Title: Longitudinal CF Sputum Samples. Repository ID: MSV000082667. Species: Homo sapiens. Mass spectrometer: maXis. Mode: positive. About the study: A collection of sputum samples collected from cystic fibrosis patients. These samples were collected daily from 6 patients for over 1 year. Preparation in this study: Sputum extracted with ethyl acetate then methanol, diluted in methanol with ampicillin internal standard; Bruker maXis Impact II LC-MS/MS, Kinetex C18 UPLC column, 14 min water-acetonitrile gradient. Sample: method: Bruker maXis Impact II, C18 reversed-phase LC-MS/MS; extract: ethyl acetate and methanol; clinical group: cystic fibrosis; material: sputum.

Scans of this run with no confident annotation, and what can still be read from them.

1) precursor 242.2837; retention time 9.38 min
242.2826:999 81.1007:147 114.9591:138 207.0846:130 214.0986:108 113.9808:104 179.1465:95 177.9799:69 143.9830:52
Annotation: Best ion formula, uncertain: C16H36N+.

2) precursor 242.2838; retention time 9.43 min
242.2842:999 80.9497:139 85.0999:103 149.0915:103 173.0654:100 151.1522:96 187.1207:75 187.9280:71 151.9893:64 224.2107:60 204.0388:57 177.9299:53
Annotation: Best ion formula, uncertain: C16H36N+.

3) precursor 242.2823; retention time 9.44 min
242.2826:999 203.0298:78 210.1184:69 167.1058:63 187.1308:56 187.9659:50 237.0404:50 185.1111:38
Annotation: Best ion formula, uncertain: C16H36N+. A better scan would help confirm this.

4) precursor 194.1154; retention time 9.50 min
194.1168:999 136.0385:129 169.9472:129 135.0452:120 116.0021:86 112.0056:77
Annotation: Best ion formula, uncertain: C11H16NO2+. A better scan would help confirm this.

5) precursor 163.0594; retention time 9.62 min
117.0558:999[C5H9O3+ (loss of CH2O2)] 99.0435:333[C5H7O2+ (loss of CH2O2 + H2O)] 118.0547:153 83.0090:141 145.0460:141 83.0863:103 87.0455:88 91.0298:80 143.9411:71 103.0398:68[C4H7O3+ (loss of C2H4O2)] 160.9869:65 127.0384:62[C6H7O3+ (loss of 2 H2O)] 113.9614:59 115.0274:50
Annotation: Composition C6H11O5+; not identified further. A better scan would help confirm this.

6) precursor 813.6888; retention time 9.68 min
184.0716:999[C5H15NO4P+] 813.6837:252[C47H94N2O6P+ (precursor)] 207.9982:133[C5H7NO6P+] 125.0005:65[C2H6O4P+] 631.5690:53 810.5558:49 627.5219:44[C36H72N2O4P+] 629.5509:40
Annotation: Probably SM 42:2;O2, C47H93N2O6P, as [M+H]+.

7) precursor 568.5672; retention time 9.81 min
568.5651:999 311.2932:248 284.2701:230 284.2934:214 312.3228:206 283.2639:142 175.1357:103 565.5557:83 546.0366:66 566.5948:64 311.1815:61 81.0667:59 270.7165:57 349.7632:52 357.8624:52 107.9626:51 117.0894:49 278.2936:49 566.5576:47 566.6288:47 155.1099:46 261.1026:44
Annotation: Tentative formulas, best first: C36H74NO3+, score 0.63. The first would be C36H73NO3 as [M+H]+. Assuming C36H74NO3+: main product ions: 312.3228 C20H42NO+, 311.2932 C20H39O2+, 284.2934 C18H38NO+, 283.2639 C18H35O2+, 117.0894 C6H13O2+. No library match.

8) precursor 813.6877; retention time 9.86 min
184.0719:999[C5H15NO4P+] 813.6852:256[C47H94N2O6P+ (precursor)] 185.0722:61 207.9829:50 168.0598:49 605.5557:46
Annotation: Probably SM 42:2;O2, C47H93N2O6P, as [M+H]+. A better scan would help confirm this.

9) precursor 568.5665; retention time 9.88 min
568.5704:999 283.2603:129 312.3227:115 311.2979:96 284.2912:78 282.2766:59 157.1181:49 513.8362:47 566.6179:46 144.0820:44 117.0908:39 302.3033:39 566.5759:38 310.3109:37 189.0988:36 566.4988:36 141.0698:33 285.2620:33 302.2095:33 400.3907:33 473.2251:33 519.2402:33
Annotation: Small ions: 141.0698 C11H9+. No formula scored well. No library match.

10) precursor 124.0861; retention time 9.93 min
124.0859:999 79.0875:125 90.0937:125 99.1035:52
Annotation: Best ion formula, uncertain: C6H10N3+. A better scan would help confirm this.

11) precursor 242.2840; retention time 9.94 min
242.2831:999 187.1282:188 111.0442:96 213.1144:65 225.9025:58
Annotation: Best ion formula, uncertain: C16H36N+.

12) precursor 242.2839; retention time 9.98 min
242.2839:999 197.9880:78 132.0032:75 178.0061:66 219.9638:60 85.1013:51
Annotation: Best ion formula, uncertain: C16H36N+.

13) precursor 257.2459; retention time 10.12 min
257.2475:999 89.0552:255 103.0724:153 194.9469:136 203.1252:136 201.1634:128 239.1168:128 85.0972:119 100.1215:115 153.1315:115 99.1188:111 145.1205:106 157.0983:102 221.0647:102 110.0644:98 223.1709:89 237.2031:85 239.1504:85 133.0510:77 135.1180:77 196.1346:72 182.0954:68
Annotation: Best ion formula, uncertain: C16H33O2+. A better scan would help confirm this. Much of the strong signal is not assigned to this ion.

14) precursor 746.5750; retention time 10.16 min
605.5481:999[C39H73O4+] 184.0737:410 606.5534:399 746.5728:357[C41H81NO8P+ (precursor)] 339.2956:144 744.5348:105 310.3147:103 81.0678:101 685.9552:99 603.5195:88 308.2947:75[C20H38NO+] 265.2565:61 282.2935:59 607.5724:59 342.3030:55 135.1077:53 95.0810:52 605.8336:52 311.3242:50 741.0627:48 743.1241:48 164.1498:46
Annotation: Composition C41H81NO8P+; not identified further. A better scan would help confirm this.

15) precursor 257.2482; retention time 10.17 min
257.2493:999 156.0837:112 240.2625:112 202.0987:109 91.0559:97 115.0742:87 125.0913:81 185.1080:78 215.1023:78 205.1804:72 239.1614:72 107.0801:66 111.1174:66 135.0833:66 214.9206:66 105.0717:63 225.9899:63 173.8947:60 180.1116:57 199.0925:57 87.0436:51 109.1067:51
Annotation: Best ion formula, uncertain: C16H33O2+. A better scan would help confirm this.

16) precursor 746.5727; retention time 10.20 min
605.5482:999[C39H73O4+] 606.5509:563 184.0706:531 746.5834:440 339.2918:212 607.5563:182 310.3044:116 608.5742:110 137.1330:107[C10H17+] 605.4332:105 125.0018:94 605.4861:89[C34H70O6P+] 603.5269:87 267.2716:82 727.4733:75 185.0745:73 138.0518:71 563.5532:71 282.2795:68[C18H36NO+] 308.3021:68 309.3005:66 462.2874:64
Annotation: Best ion formula, uncertain: C41H81NO8P+.

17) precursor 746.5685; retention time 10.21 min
605.5554:999 606.5501:452 746.5740:430[C41H81NO8P+ (precursor)] 184.0728:389[C5H15NO4P+] 339.2892:362[C21H39O3+] 608.5580:97[C38H74NO4+] 340.2890:81 563.5427:77 135.1164:75[C10H15+] 744.6163:72 605.4788:70 607.5256:70[C38H71O5+] 265.2530:66[C18H33O+] 308.2990:66 309.2943:66 577.4985:64 249.2669:61 585.3696:61 629.5510:61 248.2509:57 267.2614:57 372.7396:57
Annotation: Composition C41H81NO8P+; not identified further. Likely class: Glycerophospholipids.

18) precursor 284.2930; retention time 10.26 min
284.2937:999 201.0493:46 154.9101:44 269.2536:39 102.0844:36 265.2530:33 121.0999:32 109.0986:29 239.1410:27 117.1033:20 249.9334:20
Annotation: Best ion formula, uncertain: C18H38NO+. A better scan would help confirm this.

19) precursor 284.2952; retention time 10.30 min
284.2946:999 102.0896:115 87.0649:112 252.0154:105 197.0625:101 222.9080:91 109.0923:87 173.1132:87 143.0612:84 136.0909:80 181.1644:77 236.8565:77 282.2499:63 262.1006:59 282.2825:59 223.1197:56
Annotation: Best ion formula, uncertain: C18H38NO+.

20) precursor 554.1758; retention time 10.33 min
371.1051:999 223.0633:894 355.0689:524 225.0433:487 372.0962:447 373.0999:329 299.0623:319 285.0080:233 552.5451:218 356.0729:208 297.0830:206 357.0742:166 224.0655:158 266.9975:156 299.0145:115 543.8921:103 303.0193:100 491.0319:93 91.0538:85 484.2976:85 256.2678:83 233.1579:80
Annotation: Likely siloxane background ion.

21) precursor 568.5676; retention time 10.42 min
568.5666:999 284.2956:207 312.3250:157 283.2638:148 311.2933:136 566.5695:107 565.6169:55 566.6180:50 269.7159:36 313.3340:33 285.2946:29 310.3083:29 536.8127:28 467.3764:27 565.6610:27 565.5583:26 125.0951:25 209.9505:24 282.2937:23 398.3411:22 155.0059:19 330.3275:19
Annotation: Tentative formulas, best first: C36H74NO3+, score 0.54. The first would be C36H73NO3 as [M+H]+. Assuming C36H74NO3+: main product ions: 312.3250 C20H42NO+, 311.2933 C20H39O2+, 310.3083 C20H40NO+, 284.2956 C18H38NO+, 283.2638 C18H35O2+, 125.0951 C8H13O+. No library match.

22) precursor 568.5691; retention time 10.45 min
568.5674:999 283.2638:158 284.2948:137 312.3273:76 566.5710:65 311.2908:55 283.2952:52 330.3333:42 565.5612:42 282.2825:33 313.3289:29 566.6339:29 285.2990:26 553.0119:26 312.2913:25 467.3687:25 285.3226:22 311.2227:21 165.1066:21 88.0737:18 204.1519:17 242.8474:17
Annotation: Tentative formulas, best first: C36H74NO3+, score 0.29. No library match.
